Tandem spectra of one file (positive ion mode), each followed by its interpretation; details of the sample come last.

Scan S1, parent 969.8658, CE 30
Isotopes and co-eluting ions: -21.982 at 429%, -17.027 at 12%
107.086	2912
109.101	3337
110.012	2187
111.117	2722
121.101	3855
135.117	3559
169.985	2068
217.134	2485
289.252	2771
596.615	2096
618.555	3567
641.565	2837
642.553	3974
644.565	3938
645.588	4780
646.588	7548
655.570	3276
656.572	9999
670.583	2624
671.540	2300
Tentative composition C62H114NO6+. The selected precursor is its M+1 isotope peak. Estimated probability 0.74. Retention time: 1277 s.

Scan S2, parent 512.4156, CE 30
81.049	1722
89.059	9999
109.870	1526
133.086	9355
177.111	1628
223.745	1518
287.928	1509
The ion is C26H58NO8+. A better scan would help confirm this. Estimated probability 0.93. Retention time: 1277 s.
Peaks:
89.059 = C4H9O2+
133.086 = C6H13O3+
177.111 = C8H17O4+
Ranked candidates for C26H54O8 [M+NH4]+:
Dodecylheptaglycol, CCCCCCCCCCCCOCCOCCOCCOCCOCCOCCOCCO 28%
CCCCCCOCCOCCOCCOCCOCCOCCOCCOCCCCCC 11%
CCCCCCCOCCOCCOCCOCCOCCOCCOCCOCCCCC 7%
none of these 54%

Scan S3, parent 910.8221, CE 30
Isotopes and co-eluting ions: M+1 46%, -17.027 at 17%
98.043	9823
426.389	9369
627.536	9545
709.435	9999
Tentative composition C59H108NO5+. Another ion of the same compound would help confirm this. Much of the strong signal is not assigned to this ion. Retention time: 1277 s.

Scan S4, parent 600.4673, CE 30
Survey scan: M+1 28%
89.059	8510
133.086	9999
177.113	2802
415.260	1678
[M+NH4]+ of C30H62O10; probably Polidocanol, CCCCCCCCCCCCOCCOCCOCCOCCOCCOCCOCCOCCOCCO or a near isomer. Estimated probability 0.72. Retention time: 1277 s.
Peaks:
89.059 = C4H9O2+
133.086 = C6H13O3+
Ranked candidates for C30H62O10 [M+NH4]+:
Polidocanol, CCCCCCCCCCCCOCCOCCOCCOCCOCCOCCOCCOCCOCCO 72%
none of these 28%

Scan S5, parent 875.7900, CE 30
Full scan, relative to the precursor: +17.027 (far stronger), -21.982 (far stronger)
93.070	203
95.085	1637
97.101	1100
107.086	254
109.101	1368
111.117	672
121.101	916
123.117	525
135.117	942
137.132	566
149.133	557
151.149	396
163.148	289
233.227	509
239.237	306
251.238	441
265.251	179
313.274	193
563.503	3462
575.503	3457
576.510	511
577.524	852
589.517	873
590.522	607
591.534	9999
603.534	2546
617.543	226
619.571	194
Tentative composition C55H104NO6+. Retention time: 1278 s.

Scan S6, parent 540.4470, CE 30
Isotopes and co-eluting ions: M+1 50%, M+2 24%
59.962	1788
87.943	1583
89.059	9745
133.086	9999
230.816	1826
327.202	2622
Tentatively CCCCCCCCCCCCCCOCCOCCOCCOCCOCCOCCOCCO or a related isomer (C28H58O8, [M+NH4]+). Estimated probability 0.58. Retention time: 1278 s.
Ranked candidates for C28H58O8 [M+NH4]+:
CCCCCCCCCCCCCCOCCOCCOCCOCCOCCOCCOCCO 58%
none of these 42%

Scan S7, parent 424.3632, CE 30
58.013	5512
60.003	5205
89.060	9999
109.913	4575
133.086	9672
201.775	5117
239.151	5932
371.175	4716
Tentatively Laureth-5, CCCCCCCCCCCCOCCOCCOCCOCCOCCO or a related isomer (C22H46O6, [M+NH4]+). Retention time: 1278 s.

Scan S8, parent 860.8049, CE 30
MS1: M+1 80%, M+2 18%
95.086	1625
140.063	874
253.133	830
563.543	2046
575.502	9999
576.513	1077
Likely formula C55H102O5 ([M+NH4]+, ion C55H106NO5+). A better scan would help confirm this. Estimated probability 0.83. Retention time: 1278 s.
Peaks:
95.086 = C7H11+
575.502 = C37H67O4+

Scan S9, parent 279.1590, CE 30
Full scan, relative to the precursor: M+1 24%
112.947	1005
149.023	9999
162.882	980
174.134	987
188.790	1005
Tentative composition C16H23O4+. Estimated probability 0.89. Retention time: 1279 s.
Peaks:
149.023 = C8H5O3+
Ranked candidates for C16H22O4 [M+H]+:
Diisobutyl phthalate, CC(C)COC(=O)c1ccccc1C(=O)OCC(C)C 26%
Dibutyl phthalate, CCCCOC(=O)c1ccccc1C(=O)OCCCC 5%
Octyl hydrogen phthalate, CCCCCCCCOC(=O)c1ccccc1C(=O)O 4%
none of these 65%

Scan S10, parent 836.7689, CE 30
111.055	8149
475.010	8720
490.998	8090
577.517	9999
The ion is C52H102NO6+. A better scan would help confirm this. Much of the strong signal is not assigned to this ion. Retention time: 1279 s.

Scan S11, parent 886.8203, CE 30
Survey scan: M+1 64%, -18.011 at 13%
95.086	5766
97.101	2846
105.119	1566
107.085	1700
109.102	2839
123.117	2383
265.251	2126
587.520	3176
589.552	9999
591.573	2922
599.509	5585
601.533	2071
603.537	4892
The ion is C57H108NO5+. A better scan would help confirm this. Retention time: 1279 s.

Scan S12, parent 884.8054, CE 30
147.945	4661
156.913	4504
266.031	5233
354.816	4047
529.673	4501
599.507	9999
Tentative composition C57H106NO5+. A better scan would help confirm this. Retention time: 1279 s.

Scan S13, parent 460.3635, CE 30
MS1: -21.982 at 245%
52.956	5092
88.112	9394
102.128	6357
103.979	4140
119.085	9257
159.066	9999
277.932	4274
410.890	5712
The ion is C25H50NO6+. A better scan would help confirm this. Estimated probability 0.95. Retention time: 1279 s.
Peaks:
119.085 = C9H11+
159.066 = C7H11O4+

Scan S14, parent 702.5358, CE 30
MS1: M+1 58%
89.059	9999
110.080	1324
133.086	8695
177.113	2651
Likely formula C35H72O12 ([M+NH4]+, ion C35H76NO12+). Estimated probability 0.81. Retention time: 1279 s.
Peaks:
89.059 = C4H9O2+
133.086 = C6H13O3+
177.113 = C8H17O4+
Ranked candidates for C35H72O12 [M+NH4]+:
CCCCCCCCCCCCCOCCOCCOCCOCCOCCOCCOCCOCCOCCOCCOCCO 49%
CC(C)CCCCCCCCCCOCCOCCOCCOCCOCCOCCOCCOCCOCCOCCOCCO 3%
none of these 48%

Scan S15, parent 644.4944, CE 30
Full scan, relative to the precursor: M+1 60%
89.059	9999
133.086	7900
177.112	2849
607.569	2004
Tentatively CCCCCCCCCCCCOCCOCCOCCOCCOCCOCCOCCOCCOCCOCCO or a related isomer (C32H66O11, [M+NH4]+). Class: Organooxygen compounds. Estimated probability 0.52. Retention time: 1279 s.
Peaks:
89.059 = C4H9O2+
133.086 = C6H13O3+
177.112 = C8H17O4+
Ranked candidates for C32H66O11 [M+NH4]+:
CCCCCCCCCCCCOCCOCCOCCOCCOCCOCCOCCOCCOCCOCCO 52%
CCCCCCOCCOCCOCCOCCOCCOCCOCCOCCOCCOCCOCCCCCC 11%
CCCCCCCOCCOCCOCCOCCOCCOCCOCCOCCOCCOCCOCCCCC 3%
none of these 34%

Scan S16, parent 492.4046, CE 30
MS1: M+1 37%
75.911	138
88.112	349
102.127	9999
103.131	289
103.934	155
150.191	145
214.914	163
Tentative composition C30H54NO4+. Estimated probability 0.65. Retention time: 1280 s.
Peaks:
102.127 = C6H16N+

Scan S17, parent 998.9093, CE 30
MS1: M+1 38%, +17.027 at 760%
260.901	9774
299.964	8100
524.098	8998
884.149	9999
Tentative composition C64H120NO6+. A better scan would help confirm this. Much of the strong signal is not assigned to this ion. Retention time: 1280 s.

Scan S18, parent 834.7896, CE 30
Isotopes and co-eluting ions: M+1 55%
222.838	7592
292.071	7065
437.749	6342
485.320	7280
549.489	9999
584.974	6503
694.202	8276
Tentative composition C53H104NO5+. A better scan would help confirm this. Much of the strong signal is not assigned to this ion. Retention time: 1280 s.

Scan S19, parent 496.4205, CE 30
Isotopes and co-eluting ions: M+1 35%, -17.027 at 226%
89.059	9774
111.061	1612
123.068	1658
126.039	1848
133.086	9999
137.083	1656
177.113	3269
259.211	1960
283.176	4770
Likely formula C26H54O7 ([M+NH4]+, ion C26H58NO7+). Estimated probability 0.88. Retention time: 1280 s.
Ranked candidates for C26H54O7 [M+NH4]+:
3,6,9,12,15,18-Hexaoxadotriacontan-1-ol, CCCCCCCCCCCCCCOCCOCCOCCOCCOCCOCCO 30%
CCCCCCCCCCCCC(C)OCCOCCOCCOCCOCCOCCO (in silico) 7%
none of these 63%

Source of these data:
Organism or sample type: Caenorhabditis elegans
MS platform: Thermo Orbitrap ID-X Tribrid
Run details: genotype: wild type; method: positive mode lipidomics, C18; medium: NGM plates with OP50, 51 mM NaCl; material: whole worms (day 1 adults); time: day 1 adult; sample source: C.Elegans tissue
Dataset: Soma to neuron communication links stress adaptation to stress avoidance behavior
